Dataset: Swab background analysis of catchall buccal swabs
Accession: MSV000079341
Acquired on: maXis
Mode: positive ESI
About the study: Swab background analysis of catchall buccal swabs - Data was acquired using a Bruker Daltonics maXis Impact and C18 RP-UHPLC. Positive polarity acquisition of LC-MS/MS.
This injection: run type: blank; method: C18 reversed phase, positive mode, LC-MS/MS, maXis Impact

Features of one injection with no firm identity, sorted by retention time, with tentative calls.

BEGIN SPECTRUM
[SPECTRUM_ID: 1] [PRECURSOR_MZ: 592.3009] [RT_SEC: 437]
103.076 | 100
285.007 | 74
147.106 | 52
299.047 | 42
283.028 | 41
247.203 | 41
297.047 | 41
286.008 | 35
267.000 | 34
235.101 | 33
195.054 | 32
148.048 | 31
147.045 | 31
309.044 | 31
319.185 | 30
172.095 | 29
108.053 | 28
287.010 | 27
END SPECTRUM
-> No annotation.

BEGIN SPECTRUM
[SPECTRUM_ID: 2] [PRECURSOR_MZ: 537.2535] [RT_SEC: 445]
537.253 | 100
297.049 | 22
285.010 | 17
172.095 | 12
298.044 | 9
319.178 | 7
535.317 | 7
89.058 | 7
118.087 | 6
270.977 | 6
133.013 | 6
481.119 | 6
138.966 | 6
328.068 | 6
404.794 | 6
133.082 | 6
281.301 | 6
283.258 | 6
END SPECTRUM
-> Low-mass fragments fit 118.087 C5H12NO2+, 89.058 C4H9O2+. Often a marker: 89.058 (polyethylene glycol unit); isomers are possible.

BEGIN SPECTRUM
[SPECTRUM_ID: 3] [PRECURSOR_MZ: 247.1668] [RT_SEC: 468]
124.087 | 100
148.087 | 28
107.060 | 17
165.117 | 16
87.047 | 12
83.065 | 10
185.134 | 9 "C14H17+ (loss of C2H6O2)"
127.089 | 9
187.097 | 8
101.065 | 8
161.067 | 8
130.087 | 8
131.084 | 7 "C10H11+"
134.040 | 7
186.120 | 7
206.081 | 7
100.076 | 7
198.934 | 7
END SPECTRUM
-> Ion formula probably C16H23O2+. A better scan would help confirm this. Confidence 0.88.

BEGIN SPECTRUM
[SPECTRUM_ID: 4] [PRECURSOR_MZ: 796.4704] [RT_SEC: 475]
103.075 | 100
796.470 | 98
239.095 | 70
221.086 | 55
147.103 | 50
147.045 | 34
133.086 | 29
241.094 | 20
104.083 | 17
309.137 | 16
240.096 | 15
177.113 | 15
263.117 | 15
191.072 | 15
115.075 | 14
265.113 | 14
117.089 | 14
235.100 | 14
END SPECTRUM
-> Low-mass fragments fit 104.083 C3H10N3O+.

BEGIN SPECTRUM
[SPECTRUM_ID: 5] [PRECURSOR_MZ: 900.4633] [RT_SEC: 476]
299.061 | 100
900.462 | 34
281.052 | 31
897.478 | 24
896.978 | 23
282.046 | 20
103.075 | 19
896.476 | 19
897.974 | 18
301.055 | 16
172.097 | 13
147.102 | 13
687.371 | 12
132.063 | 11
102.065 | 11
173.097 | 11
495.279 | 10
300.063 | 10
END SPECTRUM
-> Low-mass fragments fit 102.065 C3H8N3O+.

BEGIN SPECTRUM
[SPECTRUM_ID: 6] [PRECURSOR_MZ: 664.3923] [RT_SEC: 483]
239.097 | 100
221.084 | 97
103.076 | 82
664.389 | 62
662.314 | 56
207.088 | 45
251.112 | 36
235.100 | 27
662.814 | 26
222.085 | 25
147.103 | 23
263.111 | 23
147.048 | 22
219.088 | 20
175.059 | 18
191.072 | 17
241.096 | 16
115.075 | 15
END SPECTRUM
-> No confident match or formula.

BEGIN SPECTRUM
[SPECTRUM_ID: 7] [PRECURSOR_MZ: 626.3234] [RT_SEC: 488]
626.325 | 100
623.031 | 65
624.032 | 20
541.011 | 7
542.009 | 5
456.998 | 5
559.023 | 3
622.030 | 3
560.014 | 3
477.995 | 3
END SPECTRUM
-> Ion formula probably C31H44N7O7+.

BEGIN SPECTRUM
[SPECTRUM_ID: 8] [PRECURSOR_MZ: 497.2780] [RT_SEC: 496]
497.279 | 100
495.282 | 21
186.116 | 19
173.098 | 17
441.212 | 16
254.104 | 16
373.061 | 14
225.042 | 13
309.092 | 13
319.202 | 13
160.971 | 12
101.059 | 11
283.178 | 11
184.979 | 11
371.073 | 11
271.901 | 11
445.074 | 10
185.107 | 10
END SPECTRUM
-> Ion formula C28H43NaO4P+; adduct and structure open. This ion alone may not settle the call.

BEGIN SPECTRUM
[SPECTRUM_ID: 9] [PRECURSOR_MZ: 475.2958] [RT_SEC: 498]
307.109 | 100 "C16H20O4P+"
363.172 | 83 "C20H28O4P+"
251.048 | 71
419.241 | 22
364.175 | 19
147.123 | 13
225.044 | 13
308.115 | 12
309.117 | 11
131.037 | 11
164.928 | 11
252.053 | 10
407.161 | 10
315.204 | 10
254.104 | 9
451.147 | 9
185.104 | 9
256.829 | 9
END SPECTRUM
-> Tentatively bis(2,4-ditert-butylphenyl) hydrogen phosphate, CC(C)(C)c1ccc(OP(=O)(O)Oc2ccc(C(C)(C)C)cc2C(C)(C)C)c(C(C)(C)C)c1 (C28H43O4P, [M+H]+). Likely class: Organic phosphoric acids and derivatives. A better scan would help confirm this. Confidence 0.54.
Structure candidates for C28H43O4P [M+H]+, most likely first: bis(2,4-ditert-butylphenyl) hydrogen phosphate, CC(C)(C)c1ccc(OP(=O)(O)Oc2ccc(C(C)(C)C)cc2C(C)(C)C)c(C(C)(C)C)c1 0.54; other 0.46

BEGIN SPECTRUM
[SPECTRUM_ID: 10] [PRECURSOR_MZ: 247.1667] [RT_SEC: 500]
124.087 | 100 "C6H10N3+"
148.089 | 24 "C8H10N3+ (loss of C4H9N3)"
107.061 | 17 "C6H7N2+"
125.088 | 11
165.117 | 7
101.060 | 7
130.085 | 4
86.061 | 4
148.117 | 4
END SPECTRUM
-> Ion formula probably C12H19N6+. Confidence 0.74.

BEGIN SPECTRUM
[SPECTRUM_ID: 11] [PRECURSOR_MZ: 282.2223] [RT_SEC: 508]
282.221 | 100 "C20H28N+ (precursor)"
134.096 | 88 "C9H12N+"
211.136 | 15
210.128 | 13 "C15H16N+ (loss of C5H12)"
135.099 | 11
106.065 | 4 "C7H8N+"
END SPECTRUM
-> Tentatively N-phenyl-4-(2,4,4-trimethylpentan-2-yl)aniline, CC(C)(C)CC(C)(C)c1ccc(Nc2ccccc2)cc1 (C20H27N, [M+H]+). Likely class: Benzene and substituted derivatives. Confidence 0.55.
Structure candidates for C20H27N [M+H]+, most likely first: N-phenyl-4-(2,4,4-trimethylpentan-2-yl)aniline, CC(C)(C)CC(C)(C)c1ccc(Nc2ccccc2)cc1 0.55; DBDPA, CC(C)(C)c1ccc(Nc2ccc(C(C)(C)C)cc2)cc1 0.10; 4-(2-methylheptan-2-yl)-N-phenylaniline, CCCCCC(C)(C)c1ccc(Nc2ccccc2)cc1 0.06; other 0.29

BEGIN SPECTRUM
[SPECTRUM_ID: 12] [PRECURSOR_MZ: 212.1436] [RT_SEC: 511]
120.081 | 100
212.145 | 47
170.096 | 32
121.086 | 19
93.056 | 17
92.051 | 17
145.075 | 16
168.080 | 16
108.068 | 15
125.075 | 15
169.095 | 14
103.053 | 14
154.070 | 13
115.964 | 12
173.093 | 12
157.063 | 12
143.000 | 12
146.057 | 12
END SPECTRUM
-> Likely formula C15H17N ([M+H]+, ion C15H18N+).

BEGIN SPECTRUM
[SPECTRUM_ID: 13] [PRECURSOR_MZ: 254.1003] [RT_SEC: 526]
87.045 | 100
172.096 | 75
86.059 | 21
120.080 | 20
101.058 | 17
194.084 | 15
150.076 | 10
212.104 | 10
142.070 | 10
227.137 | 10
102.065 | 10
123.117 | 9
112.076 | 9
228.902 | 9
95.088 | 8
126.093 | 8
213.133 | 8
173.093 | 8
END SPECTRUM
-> Low-mass fragments fit 126.093 C7H12NO+, 102.065 C3H8N3O+, 87.045 C4H7O2+, 86.059 C4H8NO+. Ranked ion formulas (unconfirmed): C12H16NO5+ (score 0.38, explains 64%).

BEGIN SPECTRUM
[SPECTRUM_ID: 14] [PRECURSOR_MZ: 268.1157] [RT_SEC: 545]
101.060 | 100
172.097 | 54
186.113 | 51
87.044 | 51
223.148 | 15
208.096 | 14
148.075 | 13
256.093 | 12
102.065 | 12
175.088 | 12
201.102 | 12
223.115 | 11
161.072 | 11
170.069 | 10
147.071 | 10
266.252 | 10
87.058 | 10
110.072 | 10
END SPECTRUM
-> Losses from the precursor: C2H4O2 to 208.096. Low-mass fragments fit 87.044 C4H7O2+.

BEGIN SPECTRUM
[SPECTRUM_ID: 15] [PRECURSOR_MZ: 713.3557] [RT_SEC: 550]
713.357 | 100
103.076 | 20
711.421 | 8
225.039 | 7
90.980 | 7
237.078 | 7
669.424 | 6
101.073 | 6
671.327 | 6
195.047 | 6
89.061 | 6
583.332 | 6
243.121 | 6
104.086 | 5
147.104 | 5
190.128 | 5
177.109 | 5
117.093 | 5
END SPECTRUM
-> Low-mass fragments fit 101.073 C4H9N2O+, 89.061 C4H9O2+. Often a marker: 89.061 (polyethylene glycol unit); isomers are possible.
